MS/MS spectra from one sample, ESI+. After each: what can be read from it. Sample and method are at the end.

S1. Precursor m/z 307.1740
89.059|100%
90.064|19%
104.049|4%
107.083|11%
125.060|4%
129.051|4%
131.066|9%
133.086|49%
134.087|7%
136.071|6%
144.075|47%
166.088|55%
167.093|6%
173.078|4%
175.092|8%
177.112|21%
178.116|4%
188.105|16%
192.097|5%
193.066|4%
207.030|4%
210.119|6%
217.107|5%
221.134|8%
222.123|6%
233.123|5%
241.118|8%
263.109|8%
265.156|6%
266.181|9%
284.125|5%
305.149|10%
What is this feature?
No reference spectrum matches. Formula: undetermined. Fragments with one fitting formula: 133.086 C6H13O3+, 89.059 C4H9O2+. Possible markers: 133.086 (polyethylene glycol unit), 89.059 (polyethylene glycol unit). Elutes at 190 s.

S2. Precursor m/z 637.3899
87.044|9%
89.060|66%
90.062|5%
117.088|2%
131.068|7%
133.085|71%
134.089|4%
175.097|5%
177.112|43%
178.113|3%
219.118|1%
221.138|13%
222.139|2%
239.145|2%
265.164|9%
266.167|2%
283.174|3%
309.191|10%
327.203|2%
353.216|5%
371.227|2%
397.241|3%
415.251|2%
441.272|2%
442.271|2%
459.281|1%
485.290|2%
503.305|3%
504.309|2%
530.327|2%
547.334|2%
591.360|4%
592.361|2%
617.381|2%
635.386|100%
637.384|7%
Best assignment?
[M+H]+ of C28H58O15; a weak lead is HO-PEG14-OH, OCCOCCOCCOCCOCCOCCOCCOCCOCCOCCOCCOCCOCCOCCO or something close to it. The selected precursor is its M+2 isotope peak. Elutes at 195 s.

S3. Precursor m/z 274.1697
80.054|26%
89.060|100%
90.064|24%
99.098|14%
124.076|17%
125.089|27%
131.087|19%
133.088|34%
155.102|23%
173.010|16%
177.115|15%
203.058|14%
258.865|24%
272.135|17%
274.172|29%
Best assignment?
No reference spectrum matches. Formula: undetermined. Fragments with one fitting formula: 124.076 C7H10NO+. Elutes at 187 s.

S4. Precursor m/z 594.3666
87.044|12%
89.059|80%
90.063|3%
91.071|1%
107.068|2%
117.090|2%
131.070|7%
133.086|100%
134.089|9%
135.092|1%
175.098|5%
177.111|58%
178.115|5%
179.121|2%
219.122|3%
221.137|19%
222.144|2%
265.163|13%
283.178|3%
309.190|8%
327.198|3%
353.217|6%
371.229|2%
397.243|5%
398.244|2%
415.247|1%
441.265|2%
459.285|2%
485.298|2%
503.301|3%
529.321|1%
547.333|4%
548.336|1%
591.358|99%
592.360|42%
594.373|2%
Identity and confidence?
Likely formula C25H52O14 ([M+NH4]+, ion C25H56NO14+). Class: Organooxygen compounds. Elutes at 190 s.
Structure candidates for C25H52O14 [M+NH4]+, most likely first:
  0.08 OCCOCCOCCOCCOCCOCCOCCOCCOCCOCCOCCOCCOCO (in silico)
  0.05 OCCOCCOCCOCCOCCOCCOCCOCCOCCOCCOCCOCC(O)CO (in silico)
  0.87 other
Annotated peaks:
  87.044 C4H7O2+
  89.059 C4H9O2+
  131.070 C6H11O3+
  133.086 C6H13O3+
  221.137 C10H21O5+
  265.163 C12H25O6+
  309.190 C14H29O7+
  547.333 C24H51O13+
  594.373 precursor

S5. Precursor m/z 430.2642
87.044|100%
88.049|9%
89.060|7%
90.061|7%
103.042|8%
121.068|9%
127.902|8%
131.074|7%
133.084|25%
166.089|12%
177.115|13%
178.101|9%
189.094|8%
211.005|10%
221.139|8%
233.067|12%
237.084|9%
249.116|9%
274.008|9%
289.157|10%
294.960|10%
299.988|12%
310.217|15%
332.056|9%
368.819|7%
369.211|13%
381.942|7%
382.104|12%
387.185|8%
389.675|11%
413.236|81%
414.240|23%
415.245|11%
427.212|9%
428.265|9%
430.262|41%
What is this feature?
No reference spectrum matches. Formula: undetermined. Mass differences fit NH3 to 413.236. Fragments with one fitting formula: 89.060 C4H9O2+, 87.044 C4H7O2+. Elutes at 188 s.

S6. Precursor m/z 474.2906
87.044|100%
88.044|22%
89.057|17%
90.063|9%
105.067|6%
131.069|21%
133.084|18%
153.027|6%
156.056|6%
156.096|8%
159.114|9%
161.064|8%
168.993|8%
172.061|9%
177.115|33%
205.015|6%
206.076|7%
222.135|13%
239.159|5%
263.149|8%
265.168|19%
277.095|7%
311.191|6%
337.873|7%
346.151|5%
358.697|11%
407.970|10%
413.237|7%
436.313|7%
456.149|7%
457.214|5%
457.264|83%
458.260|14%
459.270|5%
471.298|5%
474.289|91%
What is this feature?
Tentative composition C20H44NO11+. This ion alone may not settle the call. Elutes at 194 s.
Annotated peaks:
  87.044 C4H7O2+
  131.069 C6H11O3+
  172.061 C7H10NO4+
  413.237 C18H37O10+
  457.264 C20H41O11+
  458.260 C19H40NO11+
  474.289 precursor

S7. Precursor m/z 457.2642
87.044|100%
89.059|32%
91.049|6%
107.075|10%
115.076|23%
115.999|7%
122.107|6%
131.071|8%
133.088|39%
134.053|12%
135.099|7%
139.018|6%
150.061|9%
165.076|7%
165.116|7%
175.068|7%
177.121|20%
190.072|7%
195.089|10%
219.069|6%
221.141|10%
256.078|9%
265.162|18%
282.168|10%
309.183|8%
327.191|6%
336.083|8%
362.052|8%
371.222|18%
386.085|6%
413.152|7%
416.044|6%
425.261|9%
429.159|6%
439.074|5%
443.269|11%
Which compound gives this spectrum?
Tentative composition C20H41O11+. Elutes at 194 s.
Structure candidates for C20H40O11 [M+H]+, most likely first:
  0.14 COC(=O)CCOCCOCCOCCOCCOCCOCCOCCOCCO
  0.05 CC(=O)OCCOCCOCCOCCOCCOCCOCCOCCOCCO (in silico)
  0.04 CC1(C)OCC(COC(CO)OCCOCCOCCOCCOCCOCCO)O1
  0.77 other
Annotated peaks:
  87.044 C4H7O2+
  89.059 C4H9O2+
  115.076 C6H11O2+
  131.071 C6H11O3+
  165.076 C6H13O5+

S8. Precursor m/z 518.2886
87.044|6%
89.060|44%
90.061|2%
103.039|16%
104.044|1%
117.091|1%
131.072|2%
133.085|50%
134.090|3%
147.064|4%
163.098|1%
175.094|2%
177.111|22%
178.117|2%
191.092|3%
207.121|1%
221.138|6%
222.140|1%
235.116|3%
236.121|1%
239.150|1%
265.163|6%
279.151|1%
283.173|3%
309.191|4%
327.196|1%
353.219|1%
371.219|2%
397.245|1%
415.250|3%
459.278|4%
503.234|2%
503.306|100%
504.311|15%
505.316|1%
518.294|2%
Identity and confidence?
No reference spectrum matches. Formula: undetermined. Fragments with one fitting formula: 103.039 C4H7O3+, 89.060 C4H9O2+, 87.044 C4H7O2+. Possible markers: 89.060 (polyethylene glycol unit). Elutes at 183 s.

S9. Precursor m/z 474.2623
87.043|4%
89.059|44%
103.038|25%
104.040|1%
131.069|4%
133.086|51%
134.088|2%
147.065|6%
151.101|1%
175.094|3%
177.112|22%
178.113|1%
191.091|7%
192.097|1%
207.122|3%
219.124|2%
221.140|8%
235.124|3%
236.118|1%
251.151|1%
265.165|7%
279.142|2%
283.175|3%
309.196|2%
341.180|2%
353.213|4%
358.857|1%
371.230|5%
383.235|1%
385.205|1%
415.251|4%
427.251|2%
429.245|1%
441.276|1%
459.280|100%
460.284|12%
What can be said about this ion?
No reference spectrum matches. Formula: undetermined. Fragments with one fitting formula: 103.038 C4H7O3+, 89.059 C4H9O2+. Possible markers: 89.059 (polyethylene glycol unit). Elutes at 179 s.

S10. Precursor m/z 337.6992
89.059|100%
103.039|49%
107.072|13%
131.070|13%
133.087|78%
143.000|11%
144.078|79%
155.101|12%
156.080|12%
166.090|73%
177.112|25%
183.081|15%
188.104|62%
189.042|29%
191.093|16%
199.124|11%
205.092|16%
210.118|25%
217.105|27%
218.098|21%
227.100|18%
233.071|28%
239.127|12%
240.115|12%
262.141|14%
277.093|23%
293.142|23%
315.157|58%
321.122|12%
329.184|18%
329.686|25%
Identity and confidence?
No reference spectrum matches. Formula: undetermined. Fragments with one fitting formula: 133.087 C6H13O3+, 103.039 C4H7O3+, 89.059 C4H9O2+. Possible markers: 133.087 (polyethylene glycol unit), 89.059 (polyethylene glycol unit). Elutes at 196 s.

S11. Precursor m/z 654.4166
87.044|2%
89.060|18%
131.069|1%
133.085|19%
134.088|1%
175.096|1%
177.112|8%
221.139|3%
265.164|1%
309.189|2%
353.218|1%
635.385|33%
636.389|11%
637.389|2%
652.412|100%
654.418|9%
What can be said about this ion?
[M+NH4]+ of C28H58O15, probably HO-PEG14-OH, OCCOCCOCCOCCOCCOCCOCCOCCOCCOCCOCCOCCOCCOCCO. Class: Organooxygen compounds. The selected precursor is its M+2 isotope peak. Elutes at 194 s.

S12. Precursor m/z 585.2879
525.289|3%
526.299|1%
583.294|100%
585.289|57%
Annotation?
Tentative composition C24H50KO13+. This ion alone may not settle the call. Some main peaks are unassigned, so the spectrum may be mixed. Elutes at 187 s.

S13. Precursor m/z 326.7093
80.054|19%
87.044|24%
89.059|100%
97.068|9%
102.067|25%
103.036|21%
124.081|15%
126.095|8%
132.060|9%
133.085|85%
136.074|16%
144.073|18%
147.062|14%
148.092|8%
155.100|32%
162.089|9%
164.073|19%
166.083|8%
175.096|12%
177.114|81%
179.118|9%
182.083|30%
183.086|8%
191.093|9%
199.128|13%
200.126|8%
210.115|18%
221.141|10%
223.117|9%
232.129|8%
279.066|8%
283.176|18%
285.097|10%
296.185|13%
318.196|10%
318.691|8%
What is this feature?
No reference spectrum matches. Formula: undetermined. Fragments with one fitting formula: 89.059 C4H9O2+, 87.044 C4H7O2+. Possible markers: 89.059 (polyethylene glycol unit). Elutes at 196 s.

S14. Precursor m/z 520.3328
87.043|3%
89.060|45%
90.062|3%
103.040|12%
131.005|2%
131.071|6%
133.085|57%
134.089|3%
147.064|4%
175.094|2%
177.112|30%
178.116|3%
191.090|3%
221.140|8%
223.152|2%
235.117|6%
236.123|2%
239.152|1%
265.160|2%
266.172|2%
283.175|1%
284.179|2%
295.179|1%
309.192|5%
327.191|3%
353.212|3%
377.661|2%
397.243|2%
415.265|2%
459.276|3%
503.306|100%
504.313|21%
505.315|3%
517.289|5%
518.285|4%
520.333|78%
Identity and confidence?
[M+NH4]+ of C22H46O12, probably undecaethylene glycol, OCCOCCOCCOCCOCCOCCOCCOCCOCCOCCOCCO. Class: Organooxygen compounds. Elutes at 184 s.
Structure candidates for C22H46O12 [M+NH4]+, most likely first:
  0.84 undecaethylene glycol, OCCOCCOCCOCCOCCOCCOCCOCCOCCOCCOCCO
  0.16 other
Annotated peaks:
  89.060 C4H9O2+ from *CCOCCO
  103.040 C4H7O3+
  133.085 C6H13O3+ from *CCOCCOCCO
  235.117 C10H19O6+
  503.306 C22H47O12+
  520.333 precursor

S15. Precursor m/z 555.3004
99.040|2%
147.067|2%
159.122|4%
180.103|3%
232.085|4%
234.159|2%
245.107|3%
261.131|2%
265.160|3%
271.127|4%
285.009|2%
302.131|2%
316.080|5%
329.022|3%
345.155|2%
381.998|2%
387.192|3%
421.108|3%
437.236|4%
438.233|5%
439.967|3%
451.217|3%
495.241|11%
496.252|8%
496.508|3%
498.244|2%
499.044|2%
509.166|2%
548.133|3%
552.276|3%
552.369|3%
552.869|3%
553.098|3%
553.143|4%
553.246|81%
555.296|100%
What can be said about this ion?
Tentative composition C23H48NaO13+. This ion alone may not settle the call. Elutes at 185 s.

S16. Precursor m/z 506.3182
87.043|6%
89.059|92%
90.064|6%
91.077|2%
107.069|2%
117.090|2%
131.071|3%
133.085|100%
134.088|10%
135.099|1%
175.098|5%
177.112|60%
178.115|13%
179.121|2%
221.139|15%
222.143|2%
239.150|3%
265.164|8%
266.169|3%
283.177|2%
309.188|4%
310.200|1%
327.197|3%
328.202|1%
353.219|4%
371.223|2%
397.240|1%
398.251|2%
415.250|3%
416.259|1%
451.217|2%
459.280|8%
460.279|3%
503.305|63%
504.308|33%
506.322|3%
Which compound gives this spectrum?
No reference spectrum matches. Formula: undetermined. Fragments with one fitting formula: 89.059 C4H9O2+, 87.043 C4H7O2+. Possible markers: 89.059 (polyethylene glycol unit). Elutes at 181 s.

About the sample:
Sample origin: Homo sapiens
Instrument: maXis impact HD
Extract: 90% ethanol-water
Material: stool (fecal swab)
Method: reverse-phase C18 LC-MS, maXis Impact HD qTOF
Title: American Gut Phase 1 - Metabolomics
